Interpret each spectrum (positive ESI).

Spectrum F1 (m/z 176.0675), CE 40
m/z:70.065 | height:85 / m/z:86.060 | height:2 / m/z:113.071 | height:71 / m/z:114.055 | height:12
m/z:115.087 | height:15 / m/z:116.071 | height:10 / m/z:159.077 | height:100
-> Small ions: 114.055 C5H8NO2+, 113.071 C5H9N2O+, 70.065 C4H8N+. Commonly read as 70.065 (proline immonium), though other structures fit. Formula: undetermined. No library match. The spectrum may be mixed. tR 9.6 min.

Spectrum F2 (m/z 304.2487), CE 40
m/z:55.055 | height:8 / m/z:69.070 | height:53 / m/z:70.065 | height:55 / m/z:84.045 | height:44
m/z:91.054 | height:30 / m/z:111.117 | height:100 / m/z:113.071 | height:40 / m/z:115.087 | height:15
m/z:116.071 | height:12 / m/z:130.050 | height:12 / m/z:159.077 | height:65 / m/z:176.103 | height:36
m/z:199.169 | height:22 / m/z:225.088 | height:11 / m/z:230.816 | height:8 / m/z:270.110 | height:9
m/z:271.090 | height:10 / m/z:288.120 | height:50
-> Best ion formula, uncertain: C16H34NO4+. tR 9.7 min.
Ranked candidates for C16H30O4 [M+NH4]+: 2,2,4-Trimethyl-1,3-pentadienol diisobutyrate, CC(C)C(=O)OCC(C)(C)C(OC(=O)C(C)C)C(C)C: 29% | other: 71%
Fragment ions: 55.055 = C4H7+ | 69.070 = C5H9+ | 70.065 = C4H8N+ | 84.045 = C4H6NO+ | 91.054 = C7H7+ | 111.117 = C8H15+ | 116.071 = C5H10NO2+ | 130.050 = C5H8NO3+ | 199.169 = C12H23O2+

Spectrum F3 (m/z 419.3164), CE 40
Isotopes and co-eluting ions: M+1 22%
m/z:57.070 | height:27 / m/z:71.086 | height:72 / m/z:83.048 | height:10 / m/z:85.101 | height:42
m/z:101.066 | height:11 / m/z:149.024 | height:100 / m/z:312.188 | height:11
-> C26H43O4+; most likely C26H42O4 as [M+H]+. No structure assigned. tR 9.6 min.
Ranked candidates for C26H42O4 [M+H]+: Diisononyl phthalate, CC(C)CCCCCCOC(=O)c1ccccc1C(=O)OCCCCCCC(C)C: 30% | Bis(3,5,5-trimethylhexyl) phthalate, CC(CCOC(=O)c1ccccc1C(=O)OCCC(C)CC(C)(C)C)CC(C)(C)C: 5% | bis(2,4-dimethylheptyl) benzene-1,2-dicarboxylate, CCCC(C)CC(C)COC(=O)c1ccccc1C(=O)OCC(C)CC(C)CCC: 3% | other: 62%
Fragment ions: 57.070 = C4H9+ | 71.086 = C5H11+ | 85.101 = C6H13+ | 149.024 = C8H5O3+

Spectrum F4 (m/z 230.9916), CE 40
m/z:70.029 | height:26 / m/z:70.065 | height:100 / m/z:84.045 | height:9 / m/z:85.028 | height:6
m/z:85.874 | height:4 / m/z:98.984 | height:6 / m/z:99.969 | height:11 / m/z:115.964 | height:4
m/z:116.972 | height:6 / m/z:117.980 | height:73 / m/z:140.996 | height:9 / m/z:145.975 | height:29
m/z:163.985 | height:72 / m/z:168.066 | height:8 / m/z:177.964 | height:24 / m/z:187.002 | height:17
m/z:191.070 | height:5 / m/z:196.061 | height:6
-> Reads as inorganic or metal-containing ion. tR 9.6 min.

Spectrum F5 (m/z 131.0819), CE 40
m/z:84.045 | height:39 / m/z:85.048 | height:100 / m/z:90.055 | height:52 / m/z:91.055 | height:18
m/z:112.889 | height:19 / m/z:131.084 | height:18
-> Ion formula C5H11N2O2+; adduct and structure open. This ion alone may not settle the call. The spectrum may be mixed. tR 9.6 min.

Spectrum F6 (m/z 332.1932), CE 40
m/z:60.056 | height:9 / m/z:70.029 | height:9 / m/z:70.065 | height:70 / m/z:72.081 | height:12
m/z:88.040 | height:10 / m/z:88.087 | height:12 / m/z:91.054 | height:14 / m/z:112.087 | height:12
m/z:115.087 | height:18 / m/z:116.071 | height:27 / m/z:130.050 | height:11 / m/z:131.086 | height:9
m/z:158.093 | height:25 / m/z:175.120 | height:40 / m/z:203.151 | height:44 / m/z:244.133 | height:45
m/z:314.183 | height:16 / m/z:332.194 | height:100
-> Mass differences fit H2O to 314.183, C5H7NO3 to 203.151. Formula candidates: C13H26N5O5+ (score 0.82, explains 93%). If right, neutral C13H25N5O5, [M+H]+. Under C13H26N5O5+: fragment formulas: 314.183 C13H24N5O4+, 203.151 C8H19N4O2+, 175.120 C6H15N4O2+, 158.093 C6H12N3O2+, 131.086 C10H11+, 130.050 C5H8NO3+, 116.071 C5H10NO2+, 115.087 C5H11N2O+, 112.087 C5H10N3+, 91.054 C7H7+, 88.087 C3H10N3+, 88.040 C3H6NO2+, 72.081 C4H10N+, 70.065 C4H8N+, 70.029 C3H4NO+. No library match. tR 9.7 min.

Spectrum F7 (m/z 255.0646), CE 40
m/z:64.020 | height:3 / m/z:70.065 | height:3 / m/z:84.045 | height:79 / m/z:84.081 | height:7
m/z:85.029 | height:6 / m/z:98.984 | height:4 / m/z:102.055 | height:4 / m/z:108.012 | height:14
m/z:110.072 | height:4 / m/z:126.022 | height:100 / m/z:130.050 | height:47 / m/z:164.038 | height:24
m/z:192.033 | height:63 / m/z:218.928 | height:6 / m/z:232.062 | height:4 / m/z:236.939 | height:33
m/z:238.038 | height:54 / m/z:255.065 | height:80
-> Likely Glutaurine, NC(CCC(=O)NCCS(=O)(=O)O)C(=O)O (C7H14N2O6S, [M+H]+). tR 9.7 min.
Ranked candidates for C7H14N2O6S [M+H]+: Glutaurine, NC(CCC(=O)NCCS(=O)(=O)O)C(=O)O: 81% | other: 19%
Fragment ions: 84.045 = C4H6NO+ | 84.081 = C5H10N+ | 85.029 = C4H5O2+ | 108.012 = C2H6NO2S+ | 126.022 = C2H8NO3S+ | 130.050 = C5H8NO3+ | 164.038 = C5H10NO3S+ (C2H5NO3 lost) | 192.033 = C6H10NO4S+ (CH5NO2 lost) | 238.038 = C7H12NO6S+ (NH3 lost) | 255.065 = precursor

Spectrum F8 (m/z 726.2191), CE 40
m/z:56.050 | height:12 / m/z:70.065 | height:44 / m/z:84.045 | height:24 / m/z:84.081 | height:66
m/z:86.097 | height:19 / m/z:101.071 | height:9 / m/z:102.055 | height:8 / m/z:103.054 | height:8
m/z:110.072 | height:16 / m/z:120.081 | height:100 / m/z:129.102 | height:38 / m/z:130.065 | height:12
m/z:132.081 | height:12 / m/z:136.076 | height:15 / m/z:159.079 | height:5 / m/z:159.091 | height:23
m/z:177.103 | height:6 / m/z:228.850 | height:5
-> Small ions: 136.076 C8H10NO+, 132.081 C9H10N+, 130.065 C9H8N+, 129.102 C6H13N2O+, 120.081 C8H10N+, 110.072 C5H8N3+, 103.054 C8H7+, 102.055 C4H8NO2+, 101.071 C4H9N2O+, 86.097 C5H12N+, 84.081 C5H10N+, 84.045 C4H6NO+, 70.065 C4H8N+, 56.050 C3H6N+. Commonly read as 120.081 (phenylalanine immonium), 110.072 (histidine immonium), 86.097 (leucine or isoleucine immonium), though other structures fit. Formula candidates: C25H41N3NaO20+ (score 0.09, explains 92%). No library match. tR 9.7 min.

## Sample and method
Acquired on: Thermo Q Exactive HF-X Orbitrap
Preparation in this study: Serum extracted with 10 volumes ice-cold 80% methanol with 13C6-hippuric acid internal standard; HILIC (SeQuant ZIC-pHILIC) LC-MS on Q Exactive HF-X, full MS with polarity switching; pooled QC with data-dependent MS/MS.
Run details: method: positive ion data-dependent MS/MS; run type: pooled QC; chromatography: HILIC; SeQuant ZIC- pHILIC (150 x 2.1mm,5um); material: Blood (serum)
Project: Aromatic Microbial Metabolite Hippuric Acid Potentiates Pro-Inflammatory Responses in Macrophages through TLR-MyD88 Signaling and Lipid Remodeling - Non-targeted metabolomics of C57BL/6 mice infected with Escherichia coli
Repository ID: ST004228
